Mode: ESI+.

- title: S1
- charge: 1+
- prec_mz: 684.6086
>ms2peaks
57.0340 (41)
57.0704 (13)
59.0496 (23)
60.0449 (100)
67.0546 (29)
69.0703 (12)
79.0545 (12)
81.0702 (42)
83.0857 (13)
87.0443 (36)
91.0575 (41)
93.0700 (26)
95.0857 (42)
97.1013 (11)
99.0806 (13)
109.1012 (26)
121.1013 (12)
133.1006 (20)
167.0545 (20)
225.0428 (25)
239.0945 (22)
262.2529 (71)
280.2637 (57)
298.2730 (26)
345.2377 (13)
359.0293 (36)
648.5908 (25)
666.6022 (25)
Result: A weak lead: Cer 41:1;O5, C41H81NO6, [M+H]+. (p = 0.50). Retention 413 s.
Peaks:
  57.0340 C3H5O+
  57.0704 C4H9+
  59.0496 C3H7O+
  60.0449 C2H6NO+
  67.0546 C5H7+
  69.0703 C5H9+
  79.0545 C6H7+
  81.0702 C6H9+
  83.0857 C6H11+
  87.0443 C4H7O2+
  93.0700 C7H9+
  95.0857 C7H11+
  97.1013 C7H13+
  99.0806 C6H11O+
  109.1012 C8H13+
  121.1013 C9H13+
  133.1006 C10H13+
  167.0545 C5H11O6+
  262.2529 C18H32N+
  280.2637 C18H34NO+
  298.2730 C18H36NO2+
  648.5908 C41H78NO4+ (loss of 2 H2O)
  666.6022 C41H80NO5+ (loss of H2O)

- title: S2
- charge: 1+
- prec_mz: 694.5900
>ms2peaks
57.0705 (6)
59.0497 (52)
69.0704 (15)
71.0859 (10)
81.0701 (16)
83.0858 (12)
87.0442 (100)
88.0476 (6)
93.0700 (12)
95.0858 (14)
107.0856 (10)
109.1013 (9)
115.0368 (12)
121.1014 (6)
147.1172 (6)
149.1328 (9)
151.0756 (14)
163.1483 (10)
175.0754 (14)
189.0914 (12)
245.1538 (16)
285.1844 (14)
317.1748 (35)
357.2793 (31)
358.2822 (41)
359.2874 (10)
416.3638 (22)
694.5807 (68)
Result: Low-mass fragments fit 163.1483 C12H19+, 149.1328 C11H17+, 147.1172 C11H15+, 121.1014 C9H13+, 109.1013 C8H13+, 107.0856 C8H11+, 95.0858 C7H11+, 93.0700 C7H9+, 87.0442 C4H7O2+, 83.0858 C6H11+, 81.0701 C6H9+, 71.0859 C5H11+, 69.0704 C5H9+, 59.0497 C3H7O+, 57.0705 C4H9+. No formula scored well. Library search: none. Retention 394 s.

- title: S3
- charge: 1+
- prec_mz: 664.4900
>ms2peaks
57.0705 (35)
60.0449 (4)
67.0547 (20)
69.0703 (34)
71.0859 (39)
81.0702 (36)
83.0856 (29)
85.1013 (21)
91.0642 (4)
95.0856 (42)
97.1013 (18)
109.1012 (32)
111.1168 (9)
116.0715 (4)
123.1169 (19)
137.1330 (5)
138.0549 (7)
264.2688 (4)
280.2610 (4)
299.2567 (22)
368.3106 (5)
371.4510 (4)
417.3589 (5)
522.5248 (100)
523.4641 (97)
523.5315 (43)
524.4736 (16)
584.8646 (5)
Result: Likely the lipid PE 30:0 (C35H70NO8P, [M+H]+). (p = 0.76). Retention 464 s.
Peaks:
  57.0705 C4H9+
  60.0449 C2H6NO+
  67.0547 C5H7+
  69.0703 C5H9+
  71.0859 C5H11+
  81.0702 C6H9+
  83.0856 C6H11+
  85.1013 C6H13+
  95.0856 C7H11+
  97.1013 C7H13+
  109.1012 C8H13+
  111.1168 C8H15+
  116.0715 C5H10NO2+
  123.1169 C9H15+
  137.1330 C10H17+
  138.0549 C7H8NO2+
  264.2688 C18H34N+
  299.2567 C18H35O3+
  417.3589 C24H49O5+
  522.5248 C34H68NO2+

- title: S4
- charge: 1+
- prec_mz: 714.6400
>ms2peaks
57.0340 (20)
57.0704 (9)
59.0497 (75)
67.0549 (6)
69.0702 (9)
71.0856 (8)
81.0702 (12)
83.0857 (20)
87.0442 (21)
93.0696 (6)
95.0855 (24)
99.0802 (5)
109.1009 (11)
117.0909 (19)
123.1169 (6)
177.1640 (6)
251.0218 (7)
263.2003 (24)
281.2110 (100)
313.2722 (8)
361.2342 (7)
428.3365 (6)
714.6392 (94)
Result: Candidate ion formulas, none certain: C46H84NO4+, score 0.81. Assuming C46H84NO4+: fragments: 313.2722 C19H37O3+, 281.2110 C17H29O3+, 263.2003 C17H27O2+, 177.1640 C13H21+, 123.1169 C9H15+, 117.0909 C6H13O2+, 109.1009 C8H13+, 99.0802 C6H11O+, 95.0855 C7H11+, 93.0696 C7H9+, 87.0442 C4H7O2+, 83.0857 C6H11+, 81.0702 C6H9+, 71.0856 C5H11+, 69.0702 C5H9+, 67.0549 C5H7+, 59.0497 C3H7O+, 57.0704 C4H9+, 57.0340 C3H5O+. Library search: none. Retention 445 s.

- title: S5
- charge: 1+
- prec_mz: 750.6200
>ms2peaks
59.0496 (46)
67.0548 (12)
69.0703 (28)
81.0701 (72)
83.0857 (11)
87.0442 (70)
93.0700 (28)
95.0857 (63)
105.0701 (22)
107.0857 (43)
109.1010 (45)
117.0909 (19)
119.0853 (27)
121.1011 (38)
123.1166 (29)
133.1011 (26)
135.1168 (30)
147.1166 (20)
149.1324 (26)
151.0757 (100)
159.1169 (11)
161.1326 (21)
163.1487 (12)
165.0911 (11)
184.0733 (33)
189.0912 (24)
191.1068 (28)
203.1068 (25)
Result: Low-mass fragments fit 163.1487 C12H19+, 161.1326 C12H17+, 159.1169 C12H15+, 149.1324 C11H17+, 147.1166 C11H15+, 135.1168 C10H15+, 133.1011 C10H13+, 123.1166 C9H15+, 121.1011 C9H13+, 119.0853 C9H11+, 109.1010 C8H13+, 107.0857 C8H11+, 105.0701 C8H9+, 95.0857 C7H11+, 93.0700 C7H9+, 87.0442 C4H7O2+, 83.0857 C6H11+, 81.0701 C6H9+, 69.0703 C5H9+, 67.0548 C5H7+, 59.0496 C3H7O+. Candidate ion formulas, none certain: C45H84NO7+, score 0.33; C52H80NO2+, score 0.10. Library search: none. Retention 396 s.

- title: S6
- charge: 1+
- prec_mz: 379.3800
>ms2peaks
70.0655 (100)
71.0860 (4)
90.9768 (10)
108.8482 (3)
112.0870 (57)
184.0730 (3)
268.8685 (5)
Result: Low-mass fragments fit 70.0655 C4H8N+. Candidate ion formulas, none certain: C23H47N4+, score 0.24. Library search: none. Retention 464 s.

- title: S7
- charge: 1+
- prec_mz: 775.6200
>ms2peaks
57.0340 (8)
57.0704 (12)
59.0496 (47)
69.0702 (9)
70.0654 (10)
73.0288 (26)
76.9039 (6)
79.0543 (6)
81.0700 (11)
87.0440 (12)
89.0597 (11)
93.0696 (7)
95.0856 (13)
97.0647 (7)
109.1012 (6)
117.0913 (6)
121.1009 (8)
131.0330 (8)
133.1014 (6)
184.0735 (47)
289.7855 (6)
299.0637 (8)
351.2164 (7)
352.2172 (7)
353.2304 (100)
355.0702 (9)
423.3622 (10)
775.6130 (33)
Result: Low-mass fragments fit 133.1014 C10H13+, 121.1009 C9H13+, 117.0913 C6H13O2+, 109.1012 C8H13+, 95.0856 C7H11+, 93.0696 C7H9+, 89.0597 C4H9O2+, 87.0440 C4H7O2+, 81.0700 C6H9+, 79.0543 C6H7+, 73.0288 C3H5O2+, 70.0654 C4H8N+, 69.0702 C5H9+, 59.0496 C3H7O+, 57.0704 C4H9+, 57.0340 C3H5O+. No formula scored well. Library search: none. Retention 447 s.

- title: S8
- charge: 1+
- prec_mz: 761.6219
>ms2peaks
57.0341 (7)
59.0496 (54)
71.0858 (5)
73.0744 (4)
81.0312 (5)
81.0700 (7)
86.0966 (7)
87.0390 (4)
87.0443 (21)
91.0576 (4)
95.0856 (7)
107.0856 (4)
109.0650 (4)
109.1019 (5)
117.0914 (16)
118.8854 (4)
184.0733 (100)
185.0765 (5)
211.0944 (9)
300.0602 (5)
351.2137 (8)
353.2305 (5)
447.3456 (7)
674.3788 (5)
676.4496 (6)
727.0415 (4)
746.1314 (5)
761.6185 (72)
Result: Low-mass fragments fit 117.0914 C6H13O2+, 109.1019 C8H13+, 95.0856 C7H11+, 87.0443 C4H7O2+, 86.0966 C5H12N+, 81.0700 C6H9+, 59.0496 C3H7O+, 57.0341 C3H5O+. No formula scored well. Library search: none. Retention 446 s.

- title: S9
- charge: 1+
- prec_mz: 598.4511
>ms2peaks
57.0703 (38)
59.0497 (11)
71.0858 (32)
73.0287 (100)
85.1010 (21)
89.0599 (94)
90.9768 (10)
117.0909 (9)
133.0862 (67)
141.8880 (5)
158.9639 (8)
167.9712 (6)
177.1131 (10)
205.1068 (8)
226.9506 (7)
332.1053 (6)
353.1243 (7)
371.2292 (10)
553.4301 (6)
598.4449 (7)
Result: Likely formula C30H60O10 ([M+NH4]+, ion C30H64NO10+). A better scan would help confirm this. (p = 0.81). Retention 456 s.
Chance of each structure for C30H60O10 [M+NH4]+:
  CCCCCCCCCCCCCOCCOCCOCCOCCOCCOCCOCCOCCOC=O (in silico), p=0.13
  CCCCCCCCCCCCCOCCOCCOCCOCCOCCOCCOCCOCCC(=O)O, p=0.03
  not listed, p=0.84
Peaks:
  57.0703 C4H9+
  59.0497 C3H7O+
  71.0858 C5H11+
  73.0287 C3H5O2+
  85.1010 C6H13+
  89.0599 C4H9O2+
  117.0909 C6H13O2+
  133.0862 C6H13O3+
  177.1131 C8H17O4+
  205.1068 C9H17O5+
  371.2292 C16H35O9+
  553.4301 C29H61O9+ (loss of CH3NO)

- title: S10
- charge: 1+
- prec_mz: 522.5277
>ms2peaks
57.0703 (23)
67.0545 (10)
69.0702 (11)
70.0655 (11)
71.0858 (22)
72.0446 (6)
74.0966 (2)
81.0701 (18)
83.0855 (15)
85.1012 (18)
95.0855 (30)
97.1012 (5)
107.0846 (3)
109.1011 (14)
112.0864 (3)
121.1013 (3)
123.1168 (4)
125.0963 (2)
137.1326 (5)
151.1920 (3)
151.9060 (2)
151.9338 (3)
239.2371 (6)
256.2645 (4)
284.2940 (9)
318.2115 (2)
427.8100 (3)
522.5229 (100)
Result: Likely formula C34H67NO2 ([M+H]+, ion C34H68NO2+). (p = 0.79). Retention 365 s.
Peaks:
  57.0703 C4H9+
  67.0545 C5H7+
  69.0702 C5H9+
  70.0655 C4H8N+
  71.0858 C5H11+
  72.0446 C3H6NO+
  74.0966 C4H12N+
  81.0701 C6H9+
  83.0855 C6H11+
  85.1012 C6H13+
  95.0855 C7H11+
  97.1012 C7H13+
  107.0846 C8H11+
  109.1011 C8H13+
  121.1013 C9H13+
  123.1168 C9H15+
  125.0963 C8H13O+
  137.1326 C10H17+
  239.2371 C16H31O+
  256.2645 C16H34NO+
  284.2940 C18H38NO+
  522.5229 precursor

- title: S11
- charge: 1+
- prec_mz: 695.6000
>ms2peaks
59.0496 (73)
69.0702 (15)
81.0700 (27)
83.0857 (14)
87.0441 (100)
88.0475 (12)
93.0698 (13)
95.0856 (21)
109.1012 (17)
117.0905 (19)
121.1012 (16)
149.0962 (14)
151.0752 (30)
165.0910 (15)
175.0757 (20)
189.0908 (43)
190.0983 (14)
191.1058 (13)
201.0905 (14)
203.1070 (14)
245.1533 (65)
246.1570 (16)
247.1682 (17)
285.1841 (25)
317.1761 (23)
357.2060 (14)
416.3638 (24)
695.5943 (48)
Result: Low-mass fragments fit 149.0962 C10H13O+, 121.1012 C9H13+, 109.1012 C8H13+, 95.0856 C7H11+, 93.0698 C7H9+, 87.0441 C4H7O2+, 83.0857 C6H11+, 81.0700 C6H9+, 69.0702 C5H9+, 59.0496 C3H7O+. Candidate ion formulas, none certain: C46H79O4+, score 0.21. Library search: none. Retention 370 s.

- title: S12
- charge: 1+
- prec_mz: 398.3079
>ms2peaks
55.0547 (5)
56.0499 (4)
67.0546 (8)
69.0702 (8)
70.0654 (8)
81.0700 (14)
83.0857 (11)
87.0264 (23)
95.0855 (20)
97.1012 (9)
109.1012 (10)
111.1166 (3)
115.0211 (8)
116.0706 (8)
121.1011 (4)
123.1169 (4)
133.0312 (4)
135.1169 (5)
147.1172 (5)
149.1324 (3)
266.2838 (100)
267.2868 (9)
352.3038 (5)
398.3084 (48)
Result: Best ion formula, uncertain: C23H44NO2S+. A better scan would help confirm this. (p = 0.69). Retention 368 s.
Chance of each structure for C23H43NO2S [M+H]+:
  CCCCCCCCC=CCCCCCCCCCC1NC(C(=O)O)CS1 (in silico), p=0.10
  not listed, p=0.90
Peaks:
  55.0547 C4H7+
  56.0499 C3H6N+
  67.0546 C5H7+
  69.0702 C5H9+
  70.0654 C4H8N+
  81.0700 C6H9+
  83.0857 C6H11+
  87.0264 C4H7S+
  95.0855 C7H11+
  97.1012 C7H13+
  109.1012 C8H13+
  115.0211 C5H7OS+
  116.0706 C5H10NO2+
  135.1169 C10H15+
  147.1172 C11H15+
  266.2838 C18H36N+
  352.3038 C22H42NS+ (loss of CH2O2)
  398.3084 precursor

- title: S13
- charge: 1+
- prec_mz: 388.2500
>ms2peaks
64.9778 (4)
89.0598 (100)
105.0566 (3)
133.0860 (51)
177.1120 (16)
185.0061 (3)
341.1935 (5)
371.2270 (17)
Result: Low-mass fragments fit 133.0860 C6H13O3+, 89.0598 C4H9O2+. Candidate ion formulas, none certain: C20H38NO4S+, score 0.68. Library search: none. Retention 437 s.

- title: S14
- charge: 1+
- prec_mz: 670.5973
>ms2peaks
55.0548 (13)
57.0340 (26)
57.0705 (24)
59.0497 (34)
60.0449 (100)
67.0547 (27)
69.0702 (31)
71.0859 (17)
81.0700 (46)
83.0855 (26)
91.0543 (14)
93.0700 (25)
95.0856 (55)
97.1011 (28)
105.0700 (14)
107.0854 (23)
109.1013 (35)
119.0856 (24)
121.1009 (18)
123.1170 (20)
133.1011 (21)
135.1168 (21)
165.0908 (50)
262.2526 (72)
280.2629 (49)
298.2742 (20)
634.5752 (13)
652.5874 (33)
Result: A weak lead: Cer 40:1;O5, C40H79NO6, [M+H]+. (p = 0.74). Retention 371 s.
Peaks:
  55.0548 C4H7+
  57.0340 C3H5O+
  57.0705 C4H9+
  59.0497 C3H7O+
  60.0449 C2H6NO+
  67.0547 C5H7+
  69.0702 C5H9+
  71.0859 C5H11+
  81.0700 C6H9+
  83.0855 C6H11+
  91.0543 C7H7+
  93.0700 C7H9+
  95.0856 C7H11+
  97.1011 C7H13+
  105.0700 C8H9+
  107.0854 C8H11+
  109.1013 C8H13+
  119.0856 C9H11+
  121.1009 C9H13+
  123.1170 C9H15+
  133.1011 C10H13+
  135.1168 C10H15+
  165.0908 C10H13O2+
  262.2526 C18H32N+
  280.2629 C18H34NO+
  298.2742 C18H36NO2+
  634.5752 C40H76NO4+ (loss of 2 H2O)
  652.5874 C40H78NO5+ (loss of H2O)

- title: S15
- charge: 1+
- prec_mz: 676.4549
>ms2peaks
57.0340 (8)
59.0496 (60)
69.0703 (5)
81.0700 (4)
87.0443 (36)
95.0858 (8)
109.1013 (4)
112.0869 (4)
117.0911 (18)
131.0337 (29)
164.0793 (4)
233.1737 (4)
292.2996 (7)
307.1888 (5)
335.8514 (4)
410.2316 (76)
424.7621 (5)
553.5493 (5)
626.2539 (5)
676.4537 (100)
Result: Low-mass fragments fit 117.0911 C6H13O2+, 109.1013 C8H13+, 95.0858 C7H11+, 87.0443 C4H7O2+, 81.0700 C6H9+, 69.0703 C5H9+, 59.0496 C3H7O+, 57.0340 C3H5O+. No formula scored well. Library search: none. Retention 437 s.

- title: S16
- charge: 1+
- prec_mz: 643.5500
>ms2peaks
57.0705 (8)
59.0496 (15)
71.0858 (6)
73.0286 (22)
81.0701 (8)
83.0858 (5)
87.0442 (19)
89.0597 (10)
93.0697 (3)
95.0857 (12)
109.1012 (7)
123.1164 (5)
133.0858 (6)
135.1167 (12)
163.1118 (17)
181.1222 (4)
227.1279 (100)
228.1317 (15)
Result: Candidate ion formulas, none certain: C38H75O7+, score 0.87. The first would be C38H74O7 as [M+H]+. Assuming C38H75O7+: assigned ions: 227.1279 C12H19O4+, 163.1118 C11H15O+, 135.1167 C10H15+, 123.1164 C9H15+, 109.1012 C8H13+, 95.0857 C7H11+, 87.0442 C4H7O2+, 83.0858 C6H11+, 81.0701 C6H9+, 73.0286 C3H5O2+, 71.0858 C5H11+, 59.0496 C3H7O+, 57.0705 C4H9+. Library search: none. Retention 400 s.

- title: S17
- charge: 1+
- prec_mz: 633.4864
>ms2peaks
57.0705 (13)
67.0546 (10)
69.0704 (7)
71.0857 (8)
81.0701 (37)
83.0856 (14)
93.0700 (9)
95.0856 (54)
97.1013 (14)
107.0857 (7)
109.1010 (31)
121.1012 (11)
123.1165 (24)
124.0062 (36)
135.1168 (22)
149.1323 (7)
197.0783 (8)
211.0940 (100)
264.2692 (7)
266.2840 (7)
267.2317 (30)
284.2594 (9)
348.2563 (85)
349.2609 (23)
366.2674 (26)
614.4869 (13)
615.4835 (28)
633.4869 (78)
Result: Best ion formula, uncertain: C37H70KO5+. This ion alone may not settle the call. Retention 398 s.

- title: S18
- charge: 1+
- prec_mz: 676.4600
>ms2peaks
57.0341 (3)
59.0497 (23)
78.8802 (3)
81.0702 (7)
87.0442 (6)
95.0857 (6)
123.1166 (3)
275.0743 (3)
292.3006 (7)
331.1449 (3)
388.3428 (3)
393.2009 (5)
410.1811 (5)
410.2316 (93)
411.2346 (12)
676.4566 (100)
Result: Low-mass fragments fit 95.0857 C7H11+, 87.0442 C4H7O2+, 81.0702 C6H9+, 59.0497 C3H7O+. No formula scored well. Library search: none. Retention 459 s.

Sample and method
Organism: Homo sapiens
Mass spectrometer: Q Exactive
Extract: ethanol-water (9:1)
Material: feces
Method: C18 positive ESI, Q Exactive
Clinical group: healthy
Project: Amerindians UrbanizationGradient
